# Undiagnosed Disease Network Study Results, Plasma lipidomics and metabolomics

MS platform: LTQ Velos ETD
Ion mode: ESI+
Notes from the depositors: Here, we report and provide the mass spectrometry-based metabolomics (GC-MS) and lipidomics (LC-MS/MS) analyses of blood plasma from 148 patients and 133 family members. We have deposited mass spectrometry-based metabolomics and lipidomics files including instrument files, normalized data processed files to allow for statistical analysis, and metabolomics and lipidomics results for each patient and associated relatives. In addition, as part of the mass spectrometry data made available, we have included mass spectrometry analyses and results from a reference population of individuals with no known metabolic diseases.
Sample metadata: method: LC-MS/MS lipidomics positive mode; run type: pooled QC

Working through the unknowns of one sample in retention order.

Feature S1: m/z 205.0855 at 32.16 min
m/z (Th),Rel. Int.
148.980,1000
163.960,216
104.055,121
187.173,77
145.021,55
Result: Ion formula probably C12H13O3+. A better scan would help confirm this. Some main peaks are unassigned, so the spectrum may be mixed.

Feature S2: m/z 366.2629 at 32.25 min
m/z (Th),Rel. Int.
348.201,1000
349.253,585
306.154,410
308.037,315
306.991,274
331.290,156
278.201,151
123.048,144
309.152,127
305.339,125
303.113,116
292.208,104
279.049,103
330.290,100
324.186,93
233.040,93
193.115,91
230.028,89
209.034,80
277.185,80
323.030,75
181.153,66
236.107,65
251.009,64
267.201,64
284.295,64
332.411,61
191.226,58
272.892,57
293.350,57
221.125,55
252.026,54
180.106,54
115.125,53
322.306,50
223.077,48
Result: Ion formula probably C21H36NO4+. Some main peaks are unassigned, so the spectrum may be mixed.

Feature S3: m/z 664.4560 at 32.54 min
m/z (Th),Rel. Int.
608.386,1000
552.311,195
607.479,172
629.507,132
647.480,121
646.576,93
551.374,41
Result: Ion formula probably C42H64O4P+. What was isolated is the M+1 isotope of that ion.

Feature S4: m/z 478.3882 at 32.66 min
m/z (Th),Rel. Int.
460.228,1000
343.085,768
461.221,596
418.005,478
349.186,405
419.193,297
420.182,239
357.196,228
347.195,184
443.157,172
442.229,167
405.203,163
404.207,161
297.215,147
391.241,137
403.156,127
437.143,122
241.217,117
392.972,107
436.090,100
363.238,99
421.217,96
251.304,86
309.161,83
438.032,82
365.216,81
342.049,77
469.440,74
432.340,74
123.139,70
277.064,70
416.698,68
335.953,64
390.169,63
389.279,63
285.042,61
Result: Ion formula probably C29H52NO4+. Some main peaks are unassigned, so the spectrum may be mixed.

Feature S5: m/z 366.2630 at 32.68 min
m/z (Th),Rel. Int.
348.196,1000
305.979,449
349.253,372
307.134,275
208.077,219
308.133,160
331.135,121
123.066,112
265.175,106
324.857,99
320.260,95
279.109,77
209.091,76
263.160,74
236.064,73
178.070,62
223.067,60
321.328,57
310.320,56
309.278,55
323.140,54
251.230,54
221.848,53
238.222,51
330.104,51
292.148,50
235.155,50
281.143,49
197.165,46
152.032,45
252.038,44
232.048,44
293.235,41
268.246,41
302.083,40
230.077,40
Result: Ion formula probably C21H36NO4+. Some main peaks are unassigned, so the spectrum may be mixed.

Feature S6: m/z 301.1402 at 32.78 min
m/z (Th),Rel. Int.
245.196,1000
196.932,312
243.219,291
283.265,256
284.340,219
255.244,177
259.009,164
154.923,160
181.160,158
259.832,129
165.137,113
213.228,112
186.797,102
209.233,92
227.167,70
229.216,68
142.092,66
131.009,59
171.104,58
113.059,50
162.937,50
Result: Ion formula probably C16H22NaO4+. A better scan would help confirm this.

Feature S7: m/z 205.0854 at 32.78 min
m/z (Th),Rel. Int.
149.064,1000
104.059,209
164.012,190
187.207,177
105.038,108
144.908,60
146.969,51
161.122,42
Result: Ion formula probably C12H13O3+. A better scan would help confirm this. Some main peaks are unassigned, so the spectrum may be mixed.

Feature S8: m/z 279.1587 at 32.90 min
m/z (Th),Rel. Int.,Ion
149.023,1000,C8H5O3+
Result: C16H23O4+; most likely C16H22O4 as [M+H]+. No structure assigned. Likely class: Benzene and substituted derivatives.
Structure candidates for C16H22O4 [M+H]+, most likely first: Dibutyl phthalate, CCCCOC(=O)c1ccccc1C(=O)OCCCC 0.29; Diisobutyl phthalate, CC(C)COC(=O)c1ccccc1C(=O)OCC(C)C 0.07; Octyl hydrogen phthalate, CCCCCCCCOC(=O)c1ccccc1C(=O)O 0.07; other 0.57

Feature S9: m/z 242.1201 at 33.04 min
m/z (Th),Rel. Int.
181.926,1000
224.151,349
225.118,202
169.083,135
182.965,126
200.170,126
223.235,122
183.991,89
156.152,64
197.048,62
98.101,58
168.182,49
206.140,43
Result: Ion formula probably C12H20NO2S+. A better scan would help confirm this. Some main peaks are unassigned, so the spectrum may be mixed.

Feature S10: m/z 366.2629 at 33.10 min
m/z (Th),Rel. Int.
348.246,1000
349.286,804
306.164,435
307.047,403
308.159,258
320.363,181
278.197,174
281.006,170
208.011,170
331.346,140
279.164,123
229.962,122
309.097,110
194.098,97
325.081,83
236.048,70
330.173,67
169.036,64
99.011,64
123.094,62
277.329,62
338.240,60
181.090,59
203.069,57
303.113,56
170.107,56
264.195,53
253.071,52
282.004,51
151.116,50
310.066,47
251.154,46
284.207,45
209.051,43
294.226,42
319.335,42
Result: Ion formula probably C21H36NO4+. A better scan would help confirm this. Some main peaks are unassigned, so the spectrum may be mixed.

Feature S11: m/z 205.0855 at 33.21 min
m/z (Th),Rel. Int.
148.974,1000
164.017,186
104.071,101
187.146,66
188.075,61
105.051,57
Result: Ion formula probably C12H13O3+. A better scan would help confirm this. Some main peaks are unassigned, so the spectrum may be mixed.

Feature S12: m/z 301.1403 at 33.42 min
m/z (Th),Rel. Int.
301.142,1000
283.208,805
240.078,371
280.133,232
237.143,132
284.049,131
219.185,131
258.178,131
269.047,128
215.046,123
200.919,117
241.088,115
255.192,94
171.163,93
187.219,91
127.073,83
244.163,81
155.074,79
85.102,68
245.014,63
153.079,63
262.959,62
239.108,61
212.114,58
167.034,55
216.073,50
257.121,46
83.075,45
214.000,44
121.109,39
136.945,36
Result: Ion formula probably C16H22NaO4+. A better scan would help confirm this.

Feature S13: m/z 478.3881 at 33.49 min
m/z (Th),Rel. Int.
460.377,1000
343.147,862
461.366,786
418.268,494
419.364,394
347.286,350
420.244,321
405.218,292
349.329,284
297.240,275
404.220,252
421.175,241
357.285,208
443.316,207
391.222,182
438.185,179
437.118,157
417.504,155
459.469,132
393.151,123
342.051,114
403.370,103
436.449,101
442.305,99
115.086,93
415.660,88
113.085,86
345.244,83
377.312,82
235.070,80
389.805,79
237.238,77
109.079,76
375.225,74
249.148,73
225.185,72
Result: Ion formula probably C29H52NO4+. Some main peaks are unassigned, so the spectrum may be mixed.

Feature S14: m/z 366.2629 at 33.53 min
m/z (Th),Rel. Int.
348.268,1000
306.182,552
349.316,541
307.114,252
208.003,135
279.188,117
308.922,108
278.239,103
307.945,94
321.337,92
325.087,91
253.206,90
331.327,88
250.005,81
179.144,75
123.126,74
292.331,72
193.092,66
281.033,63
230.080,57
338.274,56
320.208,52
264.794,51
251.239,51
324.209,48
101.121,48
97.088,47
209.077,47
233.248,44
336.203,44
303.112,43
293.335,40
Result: Ion formula probably C21H36NO4+. Some main peaks are unassigned, so the spectrum may be mixed.

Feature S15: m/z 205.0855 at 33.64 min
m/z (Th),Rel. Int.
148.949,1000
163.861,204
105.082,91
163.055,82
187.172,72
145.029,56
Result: Ion formula probably C12H13O3+. A better scan would help confirm this. Some main peaks are unassigned, so the spectrum may be mixed.

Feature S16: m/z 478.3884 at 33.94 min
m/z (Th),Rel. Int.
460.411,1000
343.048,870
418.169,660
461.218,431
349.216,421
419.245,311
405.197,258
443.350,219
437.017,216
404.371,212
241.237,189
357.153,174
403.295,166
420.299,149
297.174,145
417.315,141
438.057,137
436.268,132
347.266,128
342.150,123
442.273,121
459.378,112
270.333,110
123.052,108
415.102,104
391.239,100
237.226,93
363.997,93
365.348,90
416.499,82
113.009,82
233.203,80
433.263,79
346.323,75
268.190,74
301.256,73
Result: Ion formula probably C29H52NO4+. Some main peaks are unassigned, so the spectrum may be mixed.
